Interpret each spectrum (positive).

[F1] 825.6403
strong (>30%): 184.0750 [C12H10NO+]
medium (5-30%): 808.3140 791.4483 771.4773 767.5811 766.5789 [C42H82NNaO7P+ (C3H9N lost)] 688.6205 686.5876 643.5674 576.5115 [C33H71NO4P+] 569.4124 546.9879 538.5500 519.2770 479.3702 400.8647 367.1403 274.7879 264.2685 262.2545 [C18H32N+] 253.9674 183.9876
Assignment: Tentative composition C45H91N2NaO7P+. Another ion of the same compound would help confirm this. Confidence 0.69. Retention time: 493 s.

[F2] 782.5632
strong (>30%): 184.0741
medium (5-30%): 780.5562 725.5571 722.5533 721.5119 [C40H75NaO7P+ (C2H7NO lost)] 721.4745 666.5039 598.5537 597.5020 577.5201 575.4854 414.9961 375.1658 277.2182 [C18H29O2+] 253.2992 188.0324 185.0807 [C9H13O4+] 168.7923 146.9834 [C4H4O4P+] 86.1018
weak (<5%): 186.0804 167.9412
Assignment: Tentative composition C42H82NNaO8P+. Class: Glycerophospholipids. Confidence 0.52. Retention time: 505 s.

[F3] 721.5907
strong (>30%): 184.0734 [C5H15NO4P+]
medium (5-30%): 578.5219 577.5157 542.5619 [C38H72N+] 496.3349 361.2823 320.2647 318.9854 311.3033 [C19H39N2O+] 273.1133 266.2485 [C17H32NO+] 222.2267 185.0755 149.1379 129.9620 124.9959 110.1105 97.1029 95.0842 [C7H11+] 85.0061 [H6O3P+] 83.8682 83.0818
Assignment: Tentative composition C39H82N2O7P+. A better scan would help confirm this. Confidence 0.67. Retention time: 523 s.

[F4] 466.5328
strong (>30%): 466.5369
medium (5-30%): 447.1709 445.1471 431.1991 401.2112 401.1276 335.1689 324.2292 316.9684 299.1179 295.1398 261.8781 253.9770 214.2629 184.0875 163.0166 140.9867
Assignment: Tentative composition C32H68N+. A better scan would help confirm this. Retention time: 528 s.

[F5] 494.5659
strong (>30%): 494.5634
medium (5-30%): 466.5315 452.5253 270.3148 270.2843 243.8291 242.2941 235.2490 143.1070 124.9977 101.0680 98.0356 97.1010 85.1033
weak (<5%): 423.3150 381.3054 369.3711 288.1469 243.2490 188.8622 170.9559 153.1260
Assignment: Tentative composition C34H72N+. Retention time: 529 s.

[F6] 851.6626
strong (>30%): 851.6690 [C49H92N2O7P+ precursor] 184.0741 [C5H15NO4P+]
medium (5-30%): 837.6710 809.6324 808.0138 794.5942 793.5939 792.5970 [C46H83NO7P+ (C3H9N lost)] 669.6002 668.5872 591.5586 519.2595 366.1359 258.1505 [C16H20NO2+] 204.0865 186.0862 185.0788 125.0045 123.0850 104.1081 [C5H14NO+] 101.0980 86.0972 [C5H12N+]
Assignment: Probably SM 44:5;O3, C49H91N2O7P, as [M+H]+. Confidence 0.74. Retention time: 537 s.

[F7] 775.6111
strong (>30%): 184.0741 [C5H15NO4P+]
medium (5-30%): 775.6092 [C46H84N2O5P+ precursor] 708.7132 692.7432 634.5795 633.5847 591.7270 553.3248 480.7689 413.2817 384.9982 339.3050 [C25H39+] 337.2686 278.9591 231.1693 195.0033 185.0766 164.9334 152.0065 135.1224 87.0462 86.0965 [C5H12N+]
Assignment: A weak lead: SM 41:5;O2, C46H85N2O6P, [M+H-H2O]+. Confidence 0.57. Retention time: 544 s.

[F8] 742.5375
strong (>30%): 605.5458 604.5405 603.5349 [C39H71O4+] 602.5190 601.5214 [C39H69O4+] 184.0739 [C5H15NO4P+]
medium (5-30%): 607.3168 606.5430 [C38H72NO4+] 578.5142 [C36H68NO4+] 445.0513 381.2999 [C23H41O4+] 265.2509 [C18H33O+] 260.1892 177.1555 175.1294 164.0096 [C4H7NO4P+] 163.1496 155.0088 146.9891 141.1734 137.1304 120.9727
Assignment: Tentative composition C41H77NO8P+. Class: Glycerophospholipids. Confidence 0.81. Retention time: 555 s.

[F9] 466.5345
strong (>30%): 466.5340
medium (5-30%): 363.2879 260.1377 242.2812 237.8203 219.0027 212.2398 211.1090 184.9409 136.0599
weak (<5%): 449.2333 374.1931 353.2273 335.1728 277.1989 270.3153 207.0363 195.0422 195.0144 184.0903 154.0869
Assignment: Tentative composition C32H68N+. A better scan would help confirm this. Retention time: 559 s.

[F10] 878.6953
strong (>30%): 184.0735 [C5H15NO4P+]
medium (5-30%): 878.7033 [C52H97NO7P+ precursor] 876.5142 788.3654 706.9521 690.6500 687.5421 675.6061 [C40H84O5P+] 628.4290 [C34H63NO7P+] 603.5462 [C36H76O4P+] 577.5006 306.9767 305.9865 285.9950 283.9949 268.0009 265.9925 263.2375 [C18H31O+] 153.8427 138.0542 [C7H8NO2+] 104.1061 [C5H14NO+] 86.0983
Assignment: A weak lead: PC O-44:5, C52H96NO7P, [M+H]+. Confidence 0.57. Retention time: 559 s.

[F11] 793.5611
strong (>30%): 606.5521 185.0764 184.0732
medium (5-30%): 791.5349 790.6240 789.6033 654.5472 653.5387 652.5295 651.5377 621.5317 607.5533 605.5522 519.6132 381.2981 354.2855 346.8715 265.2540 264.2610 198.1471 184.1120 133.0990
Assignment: Tentative composition C45H79NO8P+. What was isolated is the M+1 isotope of that ion. Confidence 0.50. Retention time: 561 s.

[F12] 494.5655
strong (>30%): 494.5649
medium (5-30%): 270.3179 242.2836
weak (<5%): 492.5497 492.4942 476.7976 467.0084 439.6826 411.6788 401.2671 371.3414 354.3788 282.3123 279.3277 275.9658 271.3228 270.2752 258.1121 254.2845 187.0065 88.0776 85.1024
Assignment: Tentative composition C34H72N+. Retention time: 561 s.

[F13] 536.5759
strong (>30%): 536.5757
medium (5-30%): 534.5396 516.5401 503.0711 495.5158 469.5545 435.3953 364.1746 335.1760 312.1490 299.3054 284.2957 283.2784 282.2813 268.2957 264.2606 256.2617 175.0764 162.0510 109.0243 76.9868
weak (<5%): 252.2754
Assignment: Tentative composition C36H74NO+. Retention time: 570 s.

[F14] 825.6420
strong (>30%): 184.0749
medium (5-30%): 825.6425 [C47H90N2O7P+ precursor] 823.5491 821.6104 767.5651 [C43H80N2O7P+ (C4H10 lost)] 766.5742 [C44H81NO7P+ (C3H9N lost)] 646.6022 632.6339 [C42H82NO2+] 551.5165 390.3797 311.9771 282.2856 278.2920 251.8180 239.0602 212.2108 205.0844 [C12H13O3+] 204.0950 185.0798 179.8456 163.1461 125.0022
Assignment: Tentative composition C47H90N2O7P+. A better scan would help confirm this. Confidence 0.65. Retention time: 574 s.

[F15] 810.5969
strong (>30%): 184.0746
medium (5-30%): 810.5999 [C46H85NO8P+ precursor] 808.5757 616.5959 208.0004 [C5H7NO6P+] 185.0794 146.9835 [C4H4O4P+]
weak (<5%): 749.5034 697.5115 671.6086 656.2157 628.5327 626.5336 625.5280 552.4967 233.1650 183.0236 180.8438 178.1274 93.0732 86.0971 [C5H12N+] 73.0293
Assignment: Likely formula C46H84NO8P ([M+H]+, ion C46H85NO8P+). Class: Glycerophospholipids. Confidence 0.90. Retention time: 584 s.

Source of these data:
MS platform: maXis
Sample: run type: blank
Data set: CF Strains ASM Media
